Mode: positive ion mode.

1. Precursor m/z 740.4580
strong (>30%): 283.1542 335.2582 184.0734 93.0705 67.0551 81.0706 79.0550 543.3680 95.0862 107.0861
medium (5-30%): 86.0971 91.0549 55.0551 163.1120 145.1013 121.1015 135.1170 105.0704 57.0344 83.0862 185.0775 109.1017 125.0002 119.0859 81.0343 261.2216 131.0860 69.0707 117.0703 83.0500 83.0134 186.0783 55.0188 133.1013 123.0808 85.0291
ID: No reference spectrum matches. Tentative formulas, best first: C39H66NO12+, score 0.39. By mass alone: 163.1120 C11H15O+, 145.1013 C11H13+, 135.1170 C10H15+, 133.1013 C10H13+, 131.0860 C10H11+, 123.0808 C8H11O+, 121.1015 C9H13+, 119.0859 C9H11+, 117.0703 C9H9+, 109.1017 C8H13+, 107.0861 C8H11+, 105.0704 C8H9+, 95.0862 C7H11+, 93.0705 C7H9+, 91.0549 C7H7+, 86.0971 C5H12N+, 85.0291 C4H5O2+, 83.0862 C6H11+, 83.0134 C4H3O2+. Possible markers: 91.0549 (benzyl or tropylium). CE 27.5.

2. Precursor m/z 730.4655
strong (>30%): 184.0734 [C5H15NO4P+] 86.0971 [C5H12N+]
medium (5-30%): 125.0001 [C2H6O4P+] 60.0817 [C3H10N+]
weak (<5%): 730.4655 [C38H69NO10P+ precursor] 98.9846 71.0738 104.1074
ID: Probably PC 30:4;O2, C38H69NO10P, as [M]+. (p = 0.86). CE 27.5.

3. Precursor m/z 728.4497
strong (>30%): 184.0734 [C5H15NO4P+] 86.0971 [C5H12N+]
medium (5-30%): 125.0001 [C2H6O4P+] 60.0816 [C3H10N+]
weak (<5%): 98.9847 71.0738 728.4500 [C38H67NO10P+ precursor] 104.1075
ID: A weak lead: PS 32:4, C38H66NO10P, [M+H]+. (p = 0.67). CE 27.5.

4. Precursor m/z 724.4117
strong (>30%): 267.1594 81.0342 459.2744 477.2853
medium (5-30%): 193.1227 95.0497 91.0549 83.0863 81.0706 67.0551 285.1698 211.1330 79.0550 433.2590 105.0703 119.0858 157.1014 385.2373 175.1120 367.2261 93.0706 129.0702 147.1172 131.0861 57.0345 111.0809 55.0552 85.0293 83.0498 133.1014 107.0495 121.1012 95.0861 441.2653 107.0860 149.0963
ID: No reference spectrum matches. No formula scored well. By mass alone: 157.1014 C12H13+, 149.0963 C10H13O+, 147.1172 C11H15+, 133.1014 C10H13+, 131.0861 C10H11+, 129.0702 C10H9+, 121.1012 C9H13+, 119.0858 C9H11+, 111.0809 C7H11O+, 107.0860 C8H11+, 107.0495 C7H7O+, 105.0703 C8H9+, 95.0861 C7H11+, 95.0497 C6H7O+, 93.0706 C7H9+, 91.0549 C7H7+, 83.0498 C5H7O+. Possible markers: 91.0549 (benzyl or tropylium). CE 27.5.

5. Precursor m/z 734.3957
strong (>30%): 81.0706 [C6H9+] 107.0860 [C8H11+] 95.0861 [C7H11+] 119.0859 [C9H11+] 109.1016 [C8H13+] 93.0705 [C7H9+] 105.0704 [C8H9+] 121.1016 [C9H13+] 271.2422 [C20H31+] 85.0292 [C4H5O2+] 149.1327 [C11H17+] 67.0551 [C5H7+] 147.1170 [C11H15+]
medium (5-30%): 161.1327 [C12H17+] 135.1170 [C10H15+] 127.0393 [C6H7O3+] 215.1796 [C16H23+] 91.0548 [C7H7+] 79.0550 [C6H7+] 159.1169 [C12H15+] 163.1482 [C12H19+] 105.0187 [C3H5O4+] 69.0344 [C4H5O+] 109.0288 [C6H5O2+] 133.1014 [C10H13+] 69.0707 [C5H9+] 145.1012 [C11H13+] 175.1485 [C13H19+] 97.0290 [C5H5O2+] 123.1171 [C9H15+] 81.0342 [C5H5O+] 201.1642 [C15H21+] 55.0551 [C4H7+] 145.0497 [C6H9O4+] 131.0853 [C10H11+] 87.0083 [C3H3O3+]
ID: [M+NH4]+ of C35H56O15; a weak lead is Lyciumoside IX, C=CC(C)(CCC=C(C)CCC=C(C)CCC=C(C)COC1OC(CO)C(O)C(O)C1O)OC1OC(COC(=O)CC(=O)O)C(O)C(O)C1O or something close to it. (p = 0.51). CE 27.5.
Structure candidates for C35H56O15 [M+NH4]+, most likely first: Lyciumoside IX, C=CC(C)(CCC=C(C)CCC=C(C)CCC=C(C)COC1OC(CO)C(O)C(O)C1O)OC1OC(COC(=O)CC(=O)O)C(O)C(O)C1O, p=0.11 | something else, p=0.89

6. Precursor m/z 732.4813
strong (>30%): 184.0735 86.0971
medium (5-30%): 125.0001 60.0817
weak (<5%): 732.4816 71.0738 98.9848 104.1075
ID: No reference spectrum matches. Tentative formulas, best first: C38H71NO10P+, score 0.80. If right, neutral C38H70NO10P, [M+H]+. If C38H71NO10P+: assigned ions: 184.0735 C5H15NO4P+, 125.0001 C2H6O4P+, 86.0971 C5H12N+, 60.0817 C3H10N+. CE 27.5.

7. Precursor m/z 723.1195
strong (>30%): 153.0184 [C7H5O4+]
medium (5-30%): 105.0340 [C7H5O+] 79.0186 [C5H3O+] 143.0340 [C6H7O4+]
weak (<5%): 125.0235 231.0655
ID: Tentative composition C34H27O18+. (p = 0.82). CE 27.5.

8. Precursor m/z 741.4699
strong (>30%): 569.4566 311.2583 [C19H35O3+] 81.0706 [C6H9+] 55.0552 [C4H7+] 69.0707 [C5H9+] 67.0551 [C5H7+] 105.0704 [C8H9+]
medium (5-30%): 91.0548 [C7H7+] 95.0861 [C7H11+] 93.0705 [C7H9+] 83.0863 [C6H11+] 119.0860 [C9H11+] 241.1949 [C18H25+] 79.0549 [C6H7+] 131.0857 [C10H11+] 145.1015 [C11H13+] 107.0860 [C8H11+] 147.1168 [C11H15+] 133.1012 [C10H13+] 97.1018 [C7H13+] 117.0701 [C9H9+] 161.1327 [C12H17+] 313.2166 [C21H29O2+] 629.4762 57.0708 [C4H9+] 121.1014 [C9H13+] 259.2057 [C18H27O+] 159.1165 [C12H15+] 315.2326 [C21H31O2+] 173.1327 [C13H17+] 109.1016 [C8H13+] 171.1170 [C13H15+] 175.1484 [C13H19+] 135.1169 [C10H15+] 71.0863 [C5H11+] 129.0701 [C10H9+]
ID: C40H70O10P+; most likely C40H69O10P as [M+H]+. No structure assigned. Likely class: Glycerophospholipids. (p = 0.96). CE 27.5.

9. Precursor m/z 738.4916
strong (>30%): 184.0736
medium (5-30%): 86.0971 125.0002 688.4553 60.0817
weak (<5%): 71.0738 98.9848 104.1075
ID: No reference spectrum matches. Tentative formulas, best first: C37H73NO11P+, score 0.55; C42H69NNaO8+, score 0.08. If C37H73NO11P+: peaks explained: 688.4553 C36H67NO9P+, 184.0736 C5H15NO4P+, 125.0002 C2H6O4P+, 86.0971 C5H12N+, 60.0817 C3H10N+. CE 27.5.

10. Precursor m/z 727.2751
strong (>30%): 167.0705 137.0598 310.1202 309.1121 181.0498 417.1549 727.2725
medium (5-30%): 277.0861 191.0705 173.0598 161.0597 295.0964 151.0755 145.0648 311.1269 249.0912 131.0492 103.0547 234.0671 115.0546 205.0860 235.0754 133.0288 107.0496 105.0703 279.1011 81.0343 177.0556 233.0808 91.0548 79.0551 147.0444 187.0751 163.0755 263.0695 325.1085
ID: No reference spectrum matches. Tentative formulas, best first: C41H43O12+, score 0.81. If right, neutral C41H42O12, [M+H]+. If C41H43O12+: main product ions: 417.1549 C22H25O8+, 325.1085 C19H17O5+, 309.1121 C19H17O4+, 295.0964 C18H15O4+, 279.1011 C18H15O3+, 277.0861 C18H13O3+, 249.0912 C17H13O2+, 235.0754 C16H11O2+, 233.0808 C13H13O4+, 205.0860 C12H13O3+, 191.0705 C11H11O3+, 187.0751 C12H11O2+, 181.0498 C9H9O4+, 177.0556 C10H9O3+, 173.0598 C11H9O2+, 167.0705 C9H11O3+, 163.0755 C10H11O2+, 161.0597 C10H9O2+, 151.0755 C9H11O2+, 147.0444 C9H7O2+, 145.0648 C10H9O+, 137.0598 C8H9O2+, 133.0288 C8H5O2+, 131.0492 C9H7O+, 115.0546 C9H7+, 107.0496 C7H7O+, 105.0703 C8H9+, 103.0547 C8H7+, 91.0548 C7H7+, 81.0343 C5H5O+, 79.0551 C6H7+. CE 27.5.

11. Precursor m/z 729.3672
strong (>30%): 729.3671 [C34H58NaO15+ precursor]
medium (5-30%): 501.2316 [C22H38NaO11+] 469.2051 [C21H34NaO10+]
weak (<5%): 85.0291 [C4H5O2+] 283.1528 [C13H24NaO5+] 97.0290 [C5H5O2+] 61.0294 [C2H5O2+] 91.0548 [C7H7+] 105.0703 [C8H9+] 67.0552 [C5H7+] 79.0551 [C6H7+] 69.0344 [C4H5O+] 73.0294 [C3H5O2+] 95.0499 [C6H7O+] 131.0859 [C10H11+] 243.0845 [C9H16NaO6+] 91.0397 [C3H7O3+] 193.1229 [C12H17O2+] 119.0862 [C9H11+] 121.1016 [C9H13+] 147.1174 [C11H15+] 157.1021 [C12H13+] 57.0343 [C3H5O+] 71.0500 [C4H7O+] 101.0241 [C4H5O3+] 127.0397 [C6H7O3+] 133.1017 [C10H13+] 149.0966 [C10H13O+] 83.0498 [C5H7O+] 93.0708 [C7H9+] 109.0290 [C6H5O2+] 95.0862 [C7H11+] 107.0858 [C8H11+] 251.1263 [C12H20NaO4+] 83.0861 [C6H11+] 107.0498 [C7H7O+]
ID: Tentative composition C34H58NaO15+. (p = 0.77). CE 27.5.

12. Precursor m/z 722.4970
strong (>30%): 184.0735 [C5H15NO4P+] 86.0971 [C5H12N+]
medium (5-30%): 125.0001 [C2H6O4P+] 60.0817 [C3H10N+]
weak (<5%): 722.4974 [C37H73NO10P+ precursor] 98.9846 [H4O4P+] 71.0738 104.1075
ID: A weak lead: PC 29:1;O2, C37H72NO10P, [M+H]+. (p = 0.52). CE 27.5.

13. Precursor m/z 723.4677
strong (>30%): 81.0706 [C6H9+] 67.0551 [C5H7+] 79.0549 [C6H7+] 93.0705 [C7H9+] 91.0548 [C7H7+] 503.3731 [C31H51O5+] 95.0861 [C7H11+]
medium (5-30%): 561.4160 [C34H57O6+] 107.0859 [C8H11+] 83.0498 [C5H7O+] 105.0703 [C8H9+] 69.0707 [C5H9+] 133.1014 [C10H13+] 335.2589 [C21H35O3+] 71.0499 [C4H7O+] 81.0342 [C5H5O+] 55.0551 [C4H7+] 109.1016 [C8H13+] 121.1016 [C9H13+] 119.0859 [C9H11+] 123.1170 [C9H15+] 131.0858 [C10H11+] 505.3867 83.0863 [C6H11+] 529.3890 [C33H53O5+] 135.1170 [C10H15+] 187.1330 [C10H19O3+] 129.0551 [C6H9O3+] 57.0344 [C3H5O+] 159.1165 [C12H15+] 147.1168 [C11H15+] 85.0656 [C5H9O+] 705.4589 [C40H65O10+] 69.0342 [C4H5O+] 117.0700 [C9H9+] 149.1324 [C11H17+]
ID: Tentative composition C40H67O11+. (p = 0.56). CE 27.5.

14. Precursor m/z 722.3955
strong (>30%): 475.2692 267.1592 [C15H23O4+] 283.1540 [C15H23O5+] 81.0342 [C5H5O+] 163.1118 [C11H15O+] 227.1279 [C12H19O4+] 135.1169 [C10H15+]
medium (5-30%): 93.0704 [C7H9+] 79.0549 [C6H7+] 95.0861 [C7H11+] 81.0705 [C6H9+] 107.0859 [C8H11+] 145.1013 [C11H13+] 83.0862 [C6H11+] 91.0548 [C7H7+] 95.0497 [C6H7O+] 193.1226 [C12H17O2+] 105.0703 [C8H9+] 67.0550 [C5H7+] 119.0858 [C9H11+] 121.1013 [C9H13+] 107.0495 [C7H7O+] 57.0344 [C3H5O+] 55.0551 [C4H7+] 157.1016 [C12H13+] 83.0498 [C5H7O+] 181.1220 [C11H17O2+] 147.1173 [C11H15+] 211.1329 [C12H19O3+] 129.0699 [C10H9+] 131.0858 [C10H11+] 493.2793 133.1012 [C10H13+] 69.0707 [C5H9+] 117.0705 [C9H9+] 121.0652 [C8H9O+]
ID: Tentative composition C34H60NO15+. (p = 0.63). CE 27.5.

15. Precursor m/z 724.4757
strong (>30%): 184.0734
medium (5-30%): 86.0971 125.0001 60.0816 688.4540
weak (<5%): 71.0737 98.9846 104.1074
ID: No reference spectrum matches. Tentative formulas, best first: C36H71NO11P+, score 0.54; C41H67NNaO8+, score 0.18. If C36H71NO11P+: main product ions: 688.4540 C36H67NO9P+, 184.0734 C5H15NO4P+, 125.0001 C2H6O4P+, 86.0971 C5H12N+, 60.0816 C3H10N+. CE 27.5.

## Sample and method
Organism listed for the study: Rosa multiflora
Instrument: Q Exactive
Data set: Reference metabolome of Rosa multiflora, several tissues, redundant spectra removed
